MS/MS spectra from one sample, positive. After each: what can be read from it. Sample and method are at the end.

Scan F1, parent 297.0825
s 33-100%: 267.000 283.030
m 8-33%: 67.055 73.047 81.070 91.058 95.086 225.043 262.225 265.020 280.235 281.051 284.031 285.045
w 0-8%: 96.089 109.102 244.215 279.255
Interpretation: By mass alone: 95.086 C7H11+, 81.070 C6H9+, 67.055 C5H7+. The spectrum may be mixed. Elutes at 7.8 min. Energy setting: 40.

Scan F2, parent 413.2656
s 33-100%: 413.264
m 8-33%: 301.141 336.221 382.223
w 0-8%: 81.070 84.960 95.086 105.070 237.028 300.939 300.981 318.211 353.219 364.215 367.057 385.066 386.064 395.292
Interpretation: By mass alone: 105.070 C8H9+, 95.086 C7H11+, 81.070 C6H9+. The spectrum may be mixed. Elutes at 7.8 min. Energy setting: 40.

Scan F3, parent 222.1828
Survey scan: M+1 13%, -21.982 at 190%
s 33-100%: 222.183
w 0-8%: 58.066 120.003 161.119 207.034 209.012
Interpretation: Composition C12H25NNaO+; not identified further. This ion alone may not settle the call. Elutes at 7.8 min. Energy setting: 40.

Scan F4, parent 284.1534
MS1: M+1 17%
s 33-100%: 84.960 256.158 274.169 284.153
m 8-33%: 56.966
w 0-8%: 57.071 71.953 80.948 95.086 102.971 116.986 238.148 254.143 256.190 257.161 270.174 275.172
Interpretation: Probably not a sample metabolite as such: calcium adduct ion, CaC13H26NO3+. Estimated probability 0.69. Elutes at 7.8 min. Energy setting: 40.

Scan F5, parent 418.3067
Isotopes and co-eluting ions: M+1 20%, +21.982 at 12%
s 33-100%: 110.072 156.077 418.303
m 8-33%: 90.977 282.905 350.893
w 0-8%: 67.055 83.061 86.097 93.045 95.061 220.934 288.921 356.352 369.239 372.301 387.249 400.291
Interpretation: Formula candidates: C24H40N3O3+ (50% of fragment height). The first would be C24H39N3O3 as [M+H]+. Assuming C24H40N3O3+: peaks explained: 156.077 C6H10N3O2+, 110.072 C5H8N3+, 95.061 C5H7N2+, 83.061 C4H7N2+. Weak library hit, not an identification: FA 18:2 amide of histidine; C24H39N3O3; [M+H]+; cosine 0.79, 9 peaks. Elutes at 7.8 min. Energy setting: 40.

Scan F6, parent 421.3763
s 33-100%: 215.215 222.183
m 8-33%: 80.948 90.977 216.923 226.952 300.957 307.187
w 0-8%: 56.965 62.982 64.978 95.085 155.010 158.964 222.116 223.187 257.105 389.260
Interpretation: Composition C24H50N2NaO2+; not identified further. The spectrum may be mixed. Elutes at 7.8 min. Energy setting: 40.

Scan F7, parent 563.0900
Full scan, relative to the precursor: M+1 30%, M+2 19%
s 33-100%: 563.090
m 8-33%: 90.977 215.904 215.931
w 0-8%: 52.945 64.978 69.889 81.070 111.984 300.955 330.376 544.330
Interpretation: Reads as inorganic or metal-containing ion. Estimated probability 0.65. Elutes at 7.8 min. Energy setting: 40.

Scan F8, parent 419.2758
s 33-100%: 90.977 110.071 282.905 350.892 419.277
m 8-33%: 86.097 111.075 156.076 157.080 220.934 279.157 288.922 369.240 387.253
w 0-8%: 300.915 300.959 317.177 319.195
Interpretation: By mass alone: 110.071 C5H8N3+, 86.097 C5H12N+. The spectrum may be mixed. Elutes at 7.8 min. Energy setting: 40.

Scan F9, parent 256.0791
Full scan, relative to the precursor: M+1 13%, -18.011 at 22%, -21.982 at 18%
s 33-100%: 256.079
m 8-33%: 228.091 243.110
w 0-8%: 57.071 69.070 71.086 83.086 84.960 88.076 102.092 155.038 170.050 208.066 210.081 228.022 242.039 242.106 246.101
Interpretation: By mass alone: 102.092 C5H12NO+, 88.076 C4H10NO+, 71.086 C5H11+, 69.070 C5H9+, 57.071 C4H9+. Elutes at 7.8 min. Energy setting: 40.

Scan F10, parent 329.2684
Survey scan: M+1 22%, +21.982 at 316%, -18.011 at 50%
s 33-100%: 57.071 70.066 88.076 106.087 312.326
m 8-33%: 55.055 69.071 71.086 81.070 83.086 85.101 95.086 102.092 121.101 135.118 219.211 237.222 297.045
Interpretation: By mass alone: 121.101 C9H13+, 106.087 C4H12NO2+, 102.092 C5H12NO+, 95.086 C7H11+, 88.076 C4H10NO+, 85.101 C6H13+, 83.086 C6H11+, 81.070 C6H9+, 71.086 C5H11+, 70.066 C4H8N+, 69.071 C5H9+. Elutes at 7.8 min. Energy setting: 40.

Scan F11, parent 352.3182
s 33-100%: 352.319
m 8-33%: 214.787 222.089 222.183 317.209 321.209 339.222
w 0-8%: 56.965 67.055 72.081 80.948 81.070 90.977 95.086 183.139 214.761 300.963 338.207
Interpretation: Composition C20H43NNaO2+; not identified further. This ion alone may not settle the call. The spectrum may be mixed. Elutes at 7.8 min. Energy setting: 40.

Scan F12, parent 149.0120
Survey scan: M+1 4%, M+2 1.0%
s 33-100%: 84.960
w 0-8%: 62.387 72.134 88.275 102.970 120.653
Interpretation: Probably not a sample metabolite as such: calcium adduct ion, CaC3H9O4+. Estimated probability 0.96. Elutes at 7.8 min. Energy setting: 40.

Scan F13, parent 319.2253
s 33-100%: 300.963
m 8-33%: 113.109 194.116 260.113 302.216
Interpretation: Ion formula probably C18H32NaO3+. A better scan would help confirm this. Some main peaks are unassigned, so the spectrum may be mixed. The spectrum may be mixed. Elutes at 7.8 min. Energy setting: 40.

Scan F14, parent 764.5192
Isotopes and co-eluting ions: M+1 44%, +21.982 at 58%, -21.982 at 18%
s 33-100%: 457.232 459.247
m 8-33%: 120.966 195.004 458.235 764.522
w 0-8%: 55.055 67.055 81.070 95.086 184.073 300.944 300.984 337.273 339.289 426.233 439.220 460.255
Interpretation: By mass alone: 81.070 C6H9+, 67.055 C5H7+. Elutes at 7.8 min. Energy setting: 40.

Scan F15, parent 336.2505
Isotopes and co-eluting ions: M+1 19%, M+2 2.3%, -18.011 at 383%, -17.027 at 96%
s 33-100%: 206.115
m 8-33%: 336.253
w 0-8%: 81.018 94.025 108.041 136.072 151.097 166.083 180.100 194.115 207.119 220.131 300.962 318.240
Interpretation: Ion formula probably C18H35NNaO3+. This ion alone may not settle the call. Estimated probability 0.85. Elutes at 7.8 min. Energy setting: 40.
Fragment ions: 206.115 = C10H17NNaO2+ (C8H18O lost); 318.240 = C18H33NNaO2+ (H2O lost); 336.253 = C18H35NNaO3+ precursor

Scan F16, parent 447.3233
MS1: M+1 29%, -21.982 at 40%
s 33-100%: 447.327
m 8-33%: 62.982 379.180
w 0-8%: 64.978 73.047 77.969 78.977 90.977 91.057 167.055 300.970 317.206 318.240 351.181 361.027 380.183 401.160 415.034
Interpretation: Ion formula probably C29H44NaO2+. This ion alone may not settle the call. Elutes at 7.8 min. Energy setting: 40.

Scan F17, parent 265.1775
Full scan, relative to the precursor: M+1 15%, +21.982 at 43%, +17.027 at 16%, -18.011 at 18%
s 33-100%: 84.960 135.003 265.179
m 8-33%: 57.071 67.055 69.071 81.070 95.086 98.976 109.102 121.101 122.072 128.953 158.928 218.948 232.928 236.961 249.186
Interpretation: Ion formula probably C14H26NaO3+. Elutes at 7.8 min. Energy setting: 40.

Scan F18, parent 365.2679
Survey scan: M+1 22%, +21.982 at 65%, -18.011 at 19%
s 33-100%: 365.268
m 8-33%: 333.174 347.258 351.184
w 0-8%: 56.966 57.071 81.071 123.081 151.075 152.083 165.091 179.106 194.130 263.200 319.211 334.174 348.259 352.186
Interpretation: Ion formula probably C22H37O4+. The call may need more than this one scan. Elutes at 7.8 min. Energy setting: 40.

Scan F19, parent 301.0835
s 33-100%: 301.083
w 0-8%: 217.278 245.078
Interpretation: Ion formula probably C18H14NaO3+. This ion alone may not settle the call. The spectrum may be mixed. Elutes at 7.8 min. Energy setting: 40.

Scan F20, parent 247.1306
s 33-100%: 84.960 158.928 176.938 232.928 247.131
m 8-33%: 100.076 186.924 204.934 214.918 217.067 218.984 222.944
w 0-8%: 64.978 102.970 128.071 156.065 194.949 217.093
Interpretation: By mass alone: 128.071 C6H10NO2+, 100.076 C5H10NO+. The spectrum may be mixed. Elutes at 7.8 min. Energy setting: 40.

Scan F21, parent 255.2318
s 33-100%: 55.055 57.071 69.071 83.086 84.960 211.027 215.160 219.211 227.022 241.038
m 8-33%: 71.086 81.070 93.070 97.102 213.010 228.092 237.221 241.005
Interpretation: Composition C16H31O2+; not identified further. The spectrum may be mixed. Elutes at 7.8 min. Energy setting: 40.

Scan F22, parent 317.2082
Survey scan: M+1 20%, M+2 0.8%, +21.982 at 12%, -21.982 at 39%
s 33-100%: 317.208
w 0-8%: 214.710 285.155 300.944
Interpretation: Composition C18H30NaO3+; not identified further. This ion alone may not settle the call. Elutes at 7.8 min. Energy setting: 40.

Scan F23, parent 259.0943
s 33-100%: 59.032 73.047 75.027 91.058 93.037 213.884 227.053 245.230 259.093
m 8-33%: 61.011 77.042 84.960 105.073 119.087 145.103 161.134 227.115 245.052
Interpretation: No annotation. The spectrum may be mixed. Elutes at 7.8 min. Energy setting: 40.

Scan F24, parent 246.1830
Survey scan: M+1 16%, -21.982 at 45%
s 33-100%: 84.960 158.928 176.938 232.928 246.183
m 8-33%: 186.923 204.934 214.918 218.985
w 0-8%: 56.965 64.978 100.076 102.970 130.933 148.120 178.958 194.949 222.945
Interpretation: Reads as inorganic or metal-containing ion. Estimated probability 0.80. Elutes at 7.8 min. Energy setting: 40.

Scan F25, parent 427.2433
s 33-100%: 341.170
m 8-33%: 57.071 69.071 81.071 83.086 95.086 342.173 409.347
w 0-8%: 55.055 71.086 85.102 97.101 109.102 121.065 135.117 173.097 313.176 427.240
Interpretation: By mass alone: 135.117 C10H15+, 121.065 C8H9O+, 109.102 C8H13+, 95.086 C7H11+, 85.102 C6H13+, 83.086 C6H11+, 81.071 C6H9+, 71.086 C5H11+, 69.071 C5H9+, 57.071 C4H9+. The spectrum may be mixed. Elutes at 7.8 min. Energy setting: 40.

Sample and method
Sample origin: Triticum aestivum
Acquired on: Thermo Q Exactive HF-X Orbitrap
Material: grain
Method: positive polarity, C18
Strain: Zhoumai 22
Extract: 80% methanol
This injection: chromatography: Reversed phase; Thermo Hypersil GOLD C18 (100 x 2.1mm, 1.9um); cultivar: ZM22
Dataset: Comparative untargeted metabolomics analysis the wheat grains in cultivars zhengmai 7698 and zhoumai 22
